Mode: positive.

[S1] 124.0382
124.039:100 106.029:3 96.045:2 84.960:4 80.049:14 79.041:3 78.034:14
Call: Precursor loses CO2 to 80.049, CH2O2 to 78.034. By mass alone: 96.045 C5H6NO+, 80.049 C5H6N+, 78.034 C5H4N+. It comes off at 97 s.

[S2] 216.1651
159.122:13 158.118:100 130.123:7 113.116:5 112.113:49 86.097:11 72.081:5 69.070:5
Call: Unknown. It comes off at 297 s.

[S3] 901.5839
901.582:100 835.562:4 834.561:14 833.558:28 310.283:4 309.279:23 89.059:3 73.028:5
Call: By mass alone: 89.059 C4H9O2+, 73.028 C3H5O2+. It comes off at 1208 s.

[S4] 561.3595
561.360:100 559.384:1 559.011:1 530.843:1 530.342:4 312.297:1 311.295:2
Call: Tentative formulas, best first: C36H49O5+, score 0.09. It comes off at 1287 s.

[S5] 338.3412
338.342:100[C22H44NO+ (precursor)] 321.315:51[C22H41O+ (loss of NH3)] 303.305:52[C22H39+ (loss of H2O + NH3)] 184.170:14[C11H22NO+] 177.164:21[C13H21+] 170.153:16[C10H20NO+] 163.148:24[C12H19+] 156.138:19[C9H18NO+] 149.133:44[C11H17+] 142.122:22[C8H16NO+] 139.112:23[C9H15O+] 137.133:16[C10H17+] 135.117:39[C10H15+] 128.107:33[C7H14NO+] 125.133:17[C9H17+] 125.096:27[C8H13O+] 123.117:24[C9H15+] 121.101:35[C9H13+] 114.091:45[C6H12NO+] 111.117:57[C8H15+] 111.080:23[C7H11O+] 109.101:46[C8H13+] 107.085:17[C8H11+] 100.076:38[C5H10NO+] 97.101:87[C7H13+] 97.065:26[C6H9O+] 95.085:62[C7H11+] 93.070:19[C7H9+] 86.060:13[C4H8NO+] 85.101:22[C6H13+] 83.086:81[C6H11+] 81.070:40[C6H9+] 79.054:14[C6H7+] 71.085:32[C5H11+] 69.070:57[C5H9+] 67.054:13[C5H7+]
Call: Ion C22H44NO+, likely [M+H]+ of C22H43NO; structure open. Estimated probability 0.97. It comes off at 1304 s.

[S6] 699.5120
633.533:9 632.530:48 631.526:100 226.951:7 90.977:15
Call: Reads as inorganic or metal-containing ion. Estimated probability 0.80. It comes off at 1616 s.

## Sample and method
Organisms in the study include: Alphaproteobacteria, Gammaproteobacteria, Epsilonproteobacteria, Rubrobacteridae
Mass spectrometer: maXis
Study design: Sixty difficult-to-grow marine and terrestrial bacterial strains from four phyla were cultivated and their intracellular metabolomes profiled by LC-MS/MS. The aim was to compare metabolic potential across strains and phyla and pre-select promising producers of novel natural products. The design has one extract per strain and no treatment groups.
Material: bacterial cells
Method: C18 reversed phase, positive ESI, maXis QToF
Extract: acetone extract of biomass
Data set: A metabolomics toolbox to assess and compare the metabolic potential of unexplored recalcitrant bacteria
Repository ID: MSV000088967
